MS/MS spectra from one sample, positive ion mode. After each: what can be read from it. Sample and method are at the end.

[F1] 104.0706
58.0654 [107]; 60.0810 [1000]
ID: Likely formula C4H9NO2 ([M+H]+, ion C4H10NO2+). (p = 0.87) The spectrum may be mixed. tR 9.0 min. CE 40.
Fragment ions: 58.0654 = C3H8N+; 60.0810 = C3H10N+
Possible structures (probability): 2-aminobutyric acid, CCC(N)C(=O)O as [M+H]+, p=0.14; gamma-Aminobutyric acid, NCCCC(=O)O as [M+H]+, p=0.03; carboxy(trimethyl)azanium, C[N+](C)(C)C(=O)O as [M]+, p=0.03; not listed, p=0.80

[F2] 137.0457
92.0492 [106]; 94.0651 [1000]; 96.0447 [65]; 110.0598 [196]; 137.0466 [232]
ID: Likely formula C5H4N4O ([M+H]+, ion C5H5N4O+). The spectrum may be mixed. tR 9.1 min. CE 40.

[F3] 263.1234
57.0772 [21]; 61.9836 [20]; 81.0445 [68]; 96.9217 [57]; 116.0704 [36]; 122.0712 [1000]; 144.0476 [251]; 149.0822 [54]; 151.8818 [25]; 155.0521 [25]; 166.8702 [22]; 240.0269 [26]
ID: Ion formula probably C10H19N2O6+. Another ion of the same compound would help confirm this. tR 9.1 min. CE 40.

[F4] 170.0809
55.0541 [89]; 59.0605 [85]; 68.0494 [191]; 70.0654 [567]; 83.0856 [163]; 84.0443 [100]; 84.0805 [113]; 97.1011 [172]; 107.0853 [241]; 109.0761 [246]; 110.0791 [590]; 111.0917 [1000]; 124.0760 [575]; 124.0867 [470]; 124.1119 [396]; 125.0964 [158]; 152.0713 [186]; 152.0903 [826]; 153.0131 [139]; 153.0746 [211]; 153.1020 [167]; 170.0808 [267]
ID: Ion formula probably C8H12NO3+. The call may need more than this one scan. Much of the strong signal is not assigned to this ion. tR 9.1 min. CE 40.

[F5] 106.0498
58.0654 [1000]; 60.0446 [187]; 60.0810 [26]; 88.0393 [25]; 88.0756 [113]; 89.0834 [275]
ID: Ion formula C3H8NO3+; adduct and structure open. The spectrum may be mixed. tR 9.2 min. CE 40.

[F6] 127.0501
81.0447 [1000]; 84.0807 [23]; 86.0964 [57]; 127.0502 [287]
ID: [M+H]+ of C5H6N2O2; best candidate, uncertain: 4-imidazoleacetic acid, O=C(O)Cc1cnc[nH]1. Class: Azoles. (p = 0.55). tR 9.2 min. CE 40.
Fragment ions: 81.0447 = C4H5N2+; 127.0502 = C5H7N2O2+ (precursor)
Possible structures for C5H6N2O2 [M+H]+ (probability): 4-imidazoleacetic acid, O=C(O)Cc1cnc[nH]1, p=0.55; 4,5-dihydropyrimidine-4-carboxylic acid, O=C(O)C1CC=NC=N1, p=0.12; not listed, p=0.33

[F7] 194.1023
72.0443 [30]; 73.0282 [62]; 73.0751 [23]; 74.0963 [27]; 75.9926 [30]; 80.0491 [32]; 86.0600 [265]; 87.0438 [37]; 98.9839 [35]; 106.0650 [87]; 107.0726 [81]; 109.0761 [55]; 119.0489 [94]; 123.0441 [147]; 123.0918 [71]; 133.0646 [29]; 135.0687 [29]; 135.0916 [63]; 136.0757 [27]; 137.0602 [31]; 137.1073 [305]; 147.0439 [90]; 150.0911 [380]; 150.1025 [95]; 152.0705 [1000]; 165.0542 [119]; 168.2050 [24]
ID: By mass alone: 150.1025 C8H12N3+, 123.0918 C7H11N2+, 109.0761 C6H9N2+, 86.0600 C4H8NO+, 73.0282 C3H5O2+. tR 9.2 min. CE 40.

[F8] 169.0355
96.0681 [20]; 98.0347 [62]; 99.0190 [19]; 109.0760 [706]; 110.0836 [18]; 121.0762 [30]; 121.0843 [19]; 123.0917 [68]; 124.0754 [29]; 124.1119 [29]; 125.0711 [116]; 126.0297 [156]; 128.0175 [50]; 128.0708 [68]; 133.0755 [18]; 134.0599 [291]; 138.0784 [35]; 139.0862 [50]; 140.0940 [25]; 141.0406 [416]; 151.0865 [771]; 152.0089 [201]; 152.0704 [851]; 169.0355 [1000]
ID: Ion formula probably C5H5N4O3+. The call may need more than this one scan. Much of the strong signal is not assigned to this ion. The spectrum may be mixed. tR 9.3 min. CE 40.

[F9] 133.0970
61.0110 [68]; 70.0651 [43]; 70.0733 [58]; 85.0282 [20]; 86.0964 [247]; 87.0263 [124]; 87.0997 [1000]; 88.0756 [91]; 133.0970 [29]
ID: Ion formula C5H13N2O2+; adduct and structure open. Much of the strong signal is not assigned to this ion. The spectrum may be mixed. tR 9.4 min. CE 40.

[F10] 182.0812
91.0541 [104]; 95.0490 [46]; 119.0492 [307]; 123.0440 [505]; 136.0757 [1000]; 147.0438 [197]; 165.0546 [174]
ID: [M+H]+ of C9H11NO3; probably Tyrosine, NC(Cc1ccc(O)cc1)C(=O)O or a near isomer. Class: Carboxylic acids and derivatives. (p = 0.73). tR 9.4 min. CE 40.
Fragment ions: 91.0541 = C7H7+; 95.0490 = C6H7O+; 119.0492 = C8H7O+; 123.0440 = C7H7O2+; 136.0757 = C8H10NO+; 147.0438 = C9H7O2+; 165.0546 = C9H9O3+
Possible structures for C9H11NO3 [M+H]+ (probability): Tyrosine, NC(Cc1ccc(O)cc1)C(=O)O, p=0.46; not listed, p=0.54

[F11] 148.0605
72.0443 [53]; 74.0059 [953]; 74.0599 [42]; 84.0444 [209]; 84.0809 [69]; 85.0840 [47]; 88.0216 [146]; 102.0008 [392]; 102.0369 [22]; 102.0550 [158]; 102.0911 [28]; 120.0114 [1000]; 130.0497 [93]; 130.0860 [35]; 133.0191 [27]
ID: Likely formula C5H9NO4 ([M+H]+, ion C5H10NO4+). Much of the strong signal is not assigned to this ion. The spectrum may be mixed. tR 9.4 min. CE 40.

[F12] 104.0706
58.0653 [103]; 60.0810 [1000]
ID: Likely formula C4H9NO2 ([M+H]+, ion C4H10NO2+). (p = 0.74) The spectrum may be mixed. tR 9.5 min. CE 40.
Fragment ions: 58.0653 = C3H8N+; 60.0810 = C3H10N+

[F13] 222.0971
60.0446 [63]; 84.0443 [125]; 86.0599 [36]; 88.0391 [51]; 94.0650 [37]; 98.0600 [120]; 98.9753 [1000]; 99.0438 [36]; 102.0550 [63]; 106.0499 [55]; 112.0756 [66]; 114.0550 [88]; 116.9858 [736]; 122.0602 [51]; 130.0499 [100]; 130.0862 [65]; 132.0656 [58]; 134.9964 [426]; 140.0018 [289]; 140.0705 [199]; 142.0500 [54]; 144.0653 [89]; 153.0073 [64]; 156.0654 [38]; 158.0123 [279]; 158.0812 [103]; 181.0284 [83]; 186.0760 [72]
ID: Ion formula probably C8H16NO6+. The call may need more than this one scan. Much of the strong signal is not assigned to this ion. tR 9.5 min. CE 40.

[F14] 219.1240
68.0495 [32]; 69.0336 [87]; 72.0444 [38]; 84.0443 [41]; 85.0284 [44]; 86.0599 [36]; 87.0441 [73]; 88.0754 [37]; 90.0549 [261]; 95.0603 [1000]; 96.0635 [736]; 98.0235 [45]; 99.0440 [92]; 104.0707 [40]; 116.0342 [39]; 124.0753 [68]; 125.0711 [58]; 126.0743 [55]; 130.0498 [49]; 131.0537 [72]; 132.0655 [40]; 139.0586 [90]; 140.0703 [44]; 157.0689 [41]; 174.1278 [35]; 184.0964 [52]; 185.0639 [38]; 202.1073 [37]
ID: By mass alone: 125.0711 C6H9N2O+, 124.0753 C7H10NO+, 99.0440 C5H7O2+, 95.0603 C5H7N2+, 87.0441 C4H7O2+, 69.0336 C4H5O+. tR 9.5 min. CE 40.

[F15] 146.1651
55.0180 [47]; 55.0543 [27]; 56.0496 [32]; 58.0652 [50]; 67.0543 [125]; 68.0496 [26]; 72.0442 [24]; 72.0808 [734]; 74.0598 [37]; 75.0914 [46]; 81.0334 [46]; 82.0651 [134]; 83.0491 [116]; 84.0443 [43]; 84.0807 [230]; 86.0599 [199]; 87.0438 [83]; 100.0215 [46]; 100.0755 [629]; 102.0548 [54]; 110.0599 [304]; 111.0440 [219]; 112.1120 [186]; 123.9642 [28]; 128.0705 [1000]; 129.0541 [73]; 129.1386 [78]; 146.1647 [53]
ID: Ion formula C7H20N3+; adduct and structure open. Much of the strong signal is not assigned to this ion. The spectrum may be mixed. tR 9.5 min. CE 40.

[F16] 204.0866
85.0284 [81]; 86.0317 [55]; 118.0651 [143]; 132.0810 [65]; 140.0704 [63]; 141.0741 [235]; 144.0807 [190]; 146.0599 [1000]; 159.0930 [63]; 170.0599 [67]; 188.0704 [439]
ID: Ion formula probably C8H14NO5+. The call may need more than this one scan. Much of the strong signal is not assigned to this ion. tR 9.6 min. CE 40.

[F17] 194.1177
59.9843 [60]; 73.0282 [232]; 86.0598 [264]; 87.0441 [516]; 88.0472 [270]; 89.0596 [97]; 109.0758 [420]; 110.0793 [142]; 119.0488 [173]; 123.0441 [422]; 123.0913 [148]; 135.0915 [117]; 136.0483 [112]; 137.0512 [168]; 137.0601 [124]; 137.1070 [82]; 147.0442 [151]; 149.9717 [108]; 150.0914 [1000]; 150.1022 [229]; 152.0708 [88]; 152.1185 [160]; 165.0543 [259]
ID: Ion formula probably C11H16NO2+. (p = 0.90). tR 9.6 min. CE 40.
Fragment ions: 73.0282 = C3H5O2+; 86.0598 = C4H8NO+; 87.0441 = C4H7O2+; 119.0488 = C8H7O+; 123.0441 = C7H7O2+; 137.0601 = C8H9O2+; 150.0914 = C9H12NO+; 152.0708 = C8H10NO2+

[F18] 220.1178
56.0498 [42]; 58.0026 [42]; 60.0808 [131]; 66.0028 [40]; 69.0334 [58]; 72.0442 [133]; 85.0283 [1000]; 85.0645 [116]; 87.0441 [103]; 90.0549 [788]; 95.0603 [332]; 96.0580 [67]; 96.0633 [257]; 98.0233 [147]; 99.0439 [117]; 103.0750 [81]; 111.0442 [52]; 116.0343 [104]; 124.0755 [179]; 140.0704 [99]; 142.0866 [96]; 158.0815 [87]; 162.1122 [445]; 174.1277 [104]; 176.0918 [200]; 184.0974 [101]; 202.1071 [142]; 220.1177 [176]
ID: Likely pantothenic acid, CC(C)(CO)C(O)C(=O)NCCC(=O)O (C9H17NO5, [M+H]+). (p = 0.78). tR 9.7 min. CE 40.
Fragment ions: 56.0498 = C3H6N+; 60.0808 = C3H10N+; 69.0334 = C4H5O+; 72.0442 = C3H6NO+; 85.0283 = C4H5O2+; 85.0645 = C5H9O+; 87.0441 = C4H7O2+; 90.0549 = C3H8NO2+; 98.0233 = C4H4NO2+; 99.0439 = C5H7O2+; 103.0750 = C5H11O2+ from *C(O)C(C)(C)CO; 111.0442 = C6H7O2+; 116.0343 = C4H6NO3+ from *C(=O)NCCC(=O)O; 124.0755 = C7H10NO+; 140.0704 = C7H10NO2+; 142.0866 = C7H12NO2+; 158.0815 = C7H12NO3+; 162.1122 = C7H16NO3+ from *CNC(=O)C(O)C(C)(C)CO; 176.0918 = C7H14NO4+; 184.0974 = C9H14NO3+; 202.1071 = C9H16NO4+; 220.1177 = C9H18NO5+ (precursor)
Possible structures for C9H17NO5 [M+H]+ (probability): pantothenic acid, CC(C)(CO)C(O)C(=O)NCCC(=O)O, p=0.78; 3-[(2,4-dihydroxy-4-methylpentanoyl)amino]propanoic acid, CC(C)(O)CC(O)C(=O)NCCC(=O)O, p=0.03; not listed, p=0.19

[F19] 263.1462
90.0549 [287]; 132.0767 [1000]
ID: Ion formula C8H19N6O4+; adduct and structure open. Class: Carboxylic acids and derivatives. (p = 1.00). tR 9.7 min. CE 40.
Fragment ions: 90.0549 = C3H8NO2+; 132.0767 = C4H10N3O2+

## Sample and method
Species named by the depositors: Homo sapiens
Acquired on: Thermo Q Exactive Plus Orbitrap
Study design: Metabolomics of myeloid cells isolated from glioblastoma patients, comparing tumor-infiltrating cells with peripheral blood cells. The study examines the creatine pathway in tumor-associated myeloid cells.
Run details: material: Brain; chromatography: HILIC; Water''s Xbridge amide (100 x 3mm, 3.5 um)
Project: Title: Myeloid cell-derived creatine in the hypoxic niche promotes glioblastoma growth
